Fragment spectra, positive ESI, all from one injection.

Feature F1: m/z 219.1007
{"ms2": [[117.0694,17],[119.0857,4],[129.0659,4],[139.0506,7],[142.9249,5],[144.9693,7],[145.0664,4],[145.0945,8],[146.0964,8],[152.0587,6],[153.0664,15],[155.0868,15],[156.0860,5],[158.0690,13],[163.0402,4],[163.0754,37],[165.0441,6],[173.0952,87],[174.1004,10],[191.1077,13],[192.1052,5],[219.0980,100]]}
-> Losses from the precursor: CH2O2 to 173.0952. Ranked ion formulas (unconfirmed): C13H15O3+ 0.61. If C13H15O3+: fragments: 173.0952 C12H13O+, 163.0754 C10H11O2+, 119.0857 C9H11+, 117.0694 C9H9+. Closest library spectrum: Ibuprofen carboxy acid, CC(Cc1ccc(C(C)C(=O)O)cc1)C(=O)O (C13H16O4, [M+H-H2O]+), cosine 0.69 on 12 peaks; too weak to name it. Observed at 223 s.

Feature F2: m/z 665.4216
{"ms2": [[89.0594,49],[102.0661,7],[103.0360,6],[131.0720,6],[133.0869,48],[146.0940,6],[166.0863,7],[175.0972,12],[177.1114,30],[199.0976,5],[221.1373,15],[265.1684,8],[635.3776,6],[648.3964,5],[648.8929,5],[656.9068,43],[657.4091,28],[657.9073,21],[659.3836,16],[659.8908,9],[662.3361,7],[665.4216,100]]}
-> Tentative composition C32H66KO11+. This scan alone may not settle the call. Observed at 226 s.

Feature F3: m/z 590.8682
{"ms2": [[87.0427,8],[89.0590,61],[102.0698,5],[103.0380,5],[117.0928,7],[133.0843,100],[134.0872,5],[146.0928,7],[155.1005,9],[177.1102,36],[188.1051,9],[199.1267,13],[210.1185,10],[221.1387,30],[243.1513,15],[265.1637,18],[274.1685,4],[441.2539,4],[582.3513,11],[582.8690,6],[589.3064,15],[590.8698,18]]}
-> Small ions: 89.0590 C4H9O2+, 87.0427 C4H7O2+. Commonly read as 89.0590 (polyethylene glycol unit), though other structures fit. Formula: undetermined. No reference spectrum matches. Observed at 220 s.

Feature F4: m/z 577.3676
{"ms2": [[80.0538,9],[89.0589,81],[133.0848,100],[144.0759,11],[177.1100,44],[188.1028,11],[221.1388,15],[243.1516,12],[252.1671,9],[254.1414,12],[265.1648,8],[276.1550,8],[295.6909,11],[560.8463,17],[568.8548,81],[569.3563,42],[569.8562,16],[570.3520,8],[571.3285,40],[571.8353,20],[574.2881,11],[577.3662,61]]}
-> Small ions: 89.0589 C4H9O2+. Commonly read as 89.0589 (polyethylene glycol unit), though other structures fit. Formula: undetermined. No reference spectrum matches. Observed at 219 s.

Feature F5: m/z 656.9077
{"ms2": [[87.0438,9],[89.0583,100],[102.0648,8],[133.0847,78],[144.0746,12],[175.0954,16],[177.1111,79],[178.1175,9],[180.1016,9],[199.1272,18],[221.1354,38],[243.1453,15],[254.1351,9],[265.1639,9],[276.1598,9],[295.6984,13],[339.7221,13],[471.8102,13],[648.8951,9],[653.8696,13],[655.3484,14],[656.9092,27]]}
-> Small ions: 102.0648 C3H8N3O+, 89.0583 C4H9O2+, 87.0438 C4H7O2+. Commonly read as 89.0583 (polyethylene glycol unit), though other structures fit. Formula: undetermined. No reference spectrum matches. Observed at 226 s.

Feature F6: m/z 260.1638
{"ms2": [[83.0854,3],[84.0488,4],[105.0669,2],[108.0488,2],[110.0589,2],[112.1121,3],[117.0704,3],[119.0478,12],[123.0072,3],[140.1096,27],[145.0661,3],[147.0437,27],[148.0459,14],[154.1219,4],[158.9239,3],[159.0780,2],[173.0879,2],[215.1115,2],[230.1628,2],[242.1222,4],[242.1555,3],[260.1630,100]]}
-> Likely formula C16H21NO2 ([M+H]+, ion C16H22NO2+). Observed at 226 s.

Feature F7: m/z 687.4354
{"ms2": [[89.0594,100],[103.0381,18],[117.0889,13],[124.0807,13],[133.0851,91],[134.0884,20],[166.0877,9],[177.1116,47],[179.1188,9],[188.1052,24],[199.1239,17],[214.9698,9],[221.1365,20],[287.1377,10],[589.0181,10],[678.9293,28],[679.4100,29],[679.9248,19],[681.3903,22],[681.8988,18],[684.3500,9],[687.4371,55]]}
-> Small ions: 103.0381 C4H7O3+, 89.0594 C4H9O2+. Commonly read as 89.0594 (polyethylene glycol unit), though other structures fit. Formula: undetermined. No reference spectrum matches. Observed at 228 s.

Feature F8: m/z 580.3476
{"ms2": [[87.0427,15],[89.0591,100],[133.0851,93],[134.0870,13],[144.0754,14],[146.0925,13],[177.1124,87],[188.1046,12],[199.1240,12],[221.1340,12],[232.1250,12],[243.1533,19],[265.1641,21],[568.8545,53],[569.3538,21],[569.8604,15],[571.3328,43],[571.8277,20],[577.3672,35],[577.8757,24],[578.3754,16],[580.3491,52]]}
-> Small ions: 144.0754 C5H10N3O2+, 89.0591 C4H9O2+, 87.0427 C4H7O2+. Commonly read as 89.0591 (polyethylene glycol unit), though other structures fit. Formula: undetermined. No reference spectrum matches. Observed at 219 s.

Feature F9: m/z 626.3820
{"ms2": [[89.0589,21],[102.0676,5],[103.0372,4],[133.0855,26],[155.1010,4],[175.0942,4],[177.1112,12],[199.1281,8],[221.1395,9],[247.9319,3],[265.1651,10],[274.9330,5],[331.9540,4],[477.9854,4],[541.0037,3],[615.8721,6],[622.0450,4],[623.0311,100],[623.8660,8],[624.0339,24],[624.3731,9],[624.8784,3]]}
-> Small ions: 133.0855 C6H13O3+, 89.0589 C4H9O2+. Commonly read as 133.0855 (polyethylene glycol unit), 89.0589 (polyethylene glycol unit), though other structures fit. Formula: undetermined. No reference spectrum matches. Observed at 224 s.

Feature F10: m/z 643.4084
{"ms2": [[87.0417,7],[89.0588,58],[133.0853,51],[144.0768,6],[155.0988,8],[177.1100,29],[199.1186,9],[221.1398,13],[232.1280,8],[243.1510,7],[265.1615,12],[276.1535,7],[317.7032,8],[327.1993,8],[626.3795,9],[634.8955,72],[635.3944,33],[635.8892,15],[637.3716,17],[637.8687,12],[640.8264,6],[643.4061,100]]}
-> Losses from the precursor: NH3 to 626.3795. Small ions: 89.0588 C4H9O2+. Commonly read as 89.0588 (polyethylene glycol unit), though other structures fit. Formula: undetermined. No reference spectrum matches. Observed at 225 s.

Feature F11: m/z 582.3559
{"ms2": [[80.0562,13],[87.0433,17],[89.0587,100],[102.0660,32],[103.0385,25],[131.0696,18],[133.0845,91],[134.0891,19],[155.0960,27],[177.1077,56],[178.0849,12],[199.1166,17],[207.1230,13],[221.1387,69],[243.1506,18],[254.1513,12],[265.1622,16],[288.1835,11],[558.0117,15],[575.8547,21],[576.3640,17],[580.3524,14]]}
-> Small ions: 103.0385 C4H7O3+, 89.0587 C4H9O2+, 87.0433 C4H7O2+. Commonly read as 89.0587 (polyethylene glycol unit), though other structures fit. Formula: undetermined. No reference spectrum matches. Observed at 222 s.

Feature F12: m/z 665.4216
{"ms2": [[87.0442,10,"C4H7O2+"],[89.0599,51,"C4H9O2+"],[124.0791,5],[131.0677,4],[133.0850,37,"C6H13O3+"],[177.1106,42,"C8H17O4+"],[188.1077,4],[210.1146,13],[221.1379,14,"C10H21O5+"],[222.1423,5],[232.1281,8],[276.1540,6],[295.6823,5],[309.1888,6,"C14H29O7+"],[656.9083,52],[657.4098,34],[657.9192,13],[658.4133,4],[659.3862,16],[659.8901,8],[663.2126,11],[665.4216,100,"C32H66KO11+ (precursor)"]]}
-> Tentative composition C32H66KO11+. This scan alone may not settle the call. Observed at 225 s.
Candidates for C32H66O11 [M+K]+, with the chance of each: CCCCCCCCCCCCOCCOCCOCCOCCOCCOCCOCCOCCOCCOCCO: 0.24; something else: 0.76

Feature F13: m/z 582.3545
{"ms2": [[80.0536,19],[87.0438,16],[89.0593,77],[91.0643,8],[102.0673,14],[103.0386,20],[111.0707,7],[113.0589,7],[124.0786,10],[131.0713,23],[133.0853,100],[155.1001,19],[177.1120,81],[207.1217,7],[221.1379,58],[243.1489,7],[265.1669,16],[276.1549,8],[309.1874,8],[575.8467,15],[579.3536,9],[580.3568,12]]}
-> Small ions: 133.0853 C6H13O3+, 103.0386 C4H7O3+, 89.0593 C4H9O2+, 87.0438 C4H7O2+. Commonly read as 133.0853 (polyethylene glycol unit), 89.0593 (polyethylene glycol unit), though other structures fit. Ranked ion formulas (unconfirmed): C31H53NO7P+ 0.32. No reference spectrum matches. Observed at 221 s.

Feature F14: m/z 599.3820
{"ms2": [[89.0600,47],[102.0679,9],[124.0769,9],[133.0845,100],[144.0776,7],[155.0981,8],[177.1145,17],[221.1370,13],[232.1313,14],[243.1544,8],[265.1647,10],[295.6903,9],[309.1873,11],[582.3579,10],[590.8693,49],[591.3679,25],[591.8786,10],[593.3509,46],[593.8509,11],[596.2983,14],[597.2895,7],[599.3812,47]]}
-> Small ions: 89.0600 C4H9O2+. Commonly read as 89.0600 (polyethylene glycol unit), though other structures fit. Formula: undetermined. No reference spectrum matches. Observed at 221 s.

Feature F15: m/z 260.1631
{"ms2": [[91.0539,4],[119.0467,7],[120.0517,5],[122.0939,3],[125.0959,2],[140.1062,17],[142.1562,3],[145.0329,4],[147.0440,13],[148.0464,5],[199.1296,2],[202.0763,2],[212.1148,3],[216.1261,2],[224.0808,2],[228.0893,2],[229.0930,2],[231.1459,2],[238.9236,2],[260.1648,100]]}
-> Tentative composition C16H22NO2+. This scan alone may not settle the call. Observed at 228 s.

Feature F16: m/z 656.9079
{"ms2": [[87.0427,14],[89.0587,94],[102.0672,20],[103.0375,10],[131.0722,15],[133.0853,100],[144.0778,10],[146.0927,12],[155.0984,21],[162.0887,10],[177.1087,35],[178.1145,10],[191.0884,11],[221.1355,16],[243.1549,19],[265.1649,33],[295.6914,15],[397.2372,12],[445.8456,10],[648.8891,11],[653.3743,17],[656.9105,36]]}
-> Small ions: 133.0853 C6H13O3+, 103.0375 C4H7O3+, 89.0587 C4H9O2+, 87.0427 C4H7O2+. Commonly read as 133.0853 (polyethylene glycol unit), 89.0587 (polyethylene glycol unit), though other structures fit. Formula: undetermined. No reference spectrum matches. Observed at 227 s.

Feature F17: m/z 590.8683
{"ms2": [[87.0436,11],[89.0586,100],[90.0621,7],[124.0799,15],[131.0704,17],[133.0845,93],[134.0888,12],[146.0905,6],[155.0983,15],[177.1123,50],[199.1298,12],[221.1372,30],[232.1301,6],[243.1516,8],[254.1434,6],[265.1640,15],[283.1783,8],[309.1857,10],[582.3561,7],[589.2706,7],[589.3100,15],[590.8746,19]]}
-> Small ions: 146.0905 C5H12N3O2+, 131.0704 C6H11O3+, 89.0586 C4H9O2+, 87.0436 C4H7O2+. Commonly read as 89.0586 (polyethylene glycol unit), though other structures fit. Formula: undetermined. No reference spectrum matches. Observed at 220 s.

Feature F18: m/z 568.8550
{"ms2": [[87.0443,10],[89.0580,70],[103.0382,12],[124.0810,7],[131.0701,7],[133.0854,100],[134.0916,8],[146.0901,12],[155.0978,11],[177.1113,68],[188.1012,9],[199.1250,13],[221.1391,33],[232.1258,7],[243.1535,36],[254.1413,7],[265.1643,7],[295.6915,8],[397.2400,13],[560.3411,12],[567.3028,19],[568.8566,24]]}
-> Small ions: 133.0854 C6H13O3+, 131.0701 C6H11O3+, 103.0382 C4H7O3+, 87.0443 C4H7O2+. Commonly read as 133.0854 (polyethylene glycol unit), though other structures fit. Formula: undetermined. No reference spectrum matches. Observed at 219 s.

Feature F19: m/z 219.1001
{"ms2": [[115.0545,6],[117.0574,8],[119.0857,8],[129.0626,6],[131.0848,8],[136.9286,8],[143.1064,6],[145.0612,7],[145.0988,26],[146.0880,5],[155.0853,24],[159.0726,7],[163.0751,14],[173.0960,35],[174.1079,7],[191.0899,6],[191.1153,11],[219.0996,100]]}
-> Ion formula C13H15O3+; adduct and structure open. This scan alone may not settle the call. Observed at 224 s.

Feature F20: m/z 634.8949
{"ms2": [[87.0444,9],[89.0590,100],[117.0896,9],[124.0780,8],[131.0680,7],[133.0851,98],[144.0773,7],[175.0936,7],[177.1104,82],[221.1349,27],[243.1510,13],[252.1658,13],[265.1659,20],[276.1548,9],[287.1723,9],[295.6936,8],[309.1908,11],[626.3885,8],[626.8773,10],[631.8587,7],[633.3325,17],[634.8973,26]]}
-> Small ions: 89.0590 C4H9O2+, 87.0444 C4H7O2+. Commonly read as 89.0590 (polyethylene glycol unit), though other structures fit. Formula: undetermined. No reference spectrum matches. Observed at 224 s.

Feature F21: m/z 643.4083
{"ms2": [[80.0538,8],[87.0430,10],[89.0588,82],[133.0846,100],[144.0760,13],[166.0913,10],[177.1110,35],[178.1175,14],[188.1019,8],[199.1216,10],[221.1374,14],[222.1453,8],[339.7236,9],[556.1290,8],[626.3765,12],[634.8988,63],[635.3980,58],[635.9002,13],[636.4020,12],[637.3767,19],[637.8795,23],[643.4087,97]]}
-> Losses from the precursor: NH3 to 626.3765. Small ions: 89.0588 C4H9O2+, 87.0430 C4H7O2+. Commonly read as 89.0588 (polyethylene glycol unit), though other structures fit. Formula: undetermined. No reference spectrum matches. Observed at 223 s.

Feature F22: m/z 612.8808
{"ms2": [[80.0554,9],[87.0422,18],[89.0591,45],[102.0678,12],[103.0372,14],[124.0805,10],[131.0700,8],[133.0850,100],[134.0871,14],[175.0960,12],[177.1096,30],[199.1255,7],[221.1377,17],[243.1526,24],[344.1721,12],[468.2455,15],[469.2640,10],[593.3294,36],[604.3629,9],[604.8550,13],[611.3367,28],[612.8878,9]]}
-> Small ions: 131.0700 C6H11O3+, 89.0591 C4H9O2+. Commonly read as 89.0591 (polyethylene glycol unit), though other structures fit. Formula: undetermined. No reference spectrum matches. Observed at 223 s.

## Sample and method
Organism: Homo sapiens
Acquired on: maXis
Preparation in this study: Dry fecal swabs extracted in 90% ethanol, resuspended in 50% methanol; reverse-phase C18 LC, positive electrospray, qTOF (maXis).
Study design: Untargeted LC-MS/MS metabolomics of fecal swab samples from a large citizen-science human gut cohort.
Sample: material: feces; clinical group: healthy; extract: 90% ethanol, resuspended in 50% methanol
Dataset: AmericanGut3K dataset
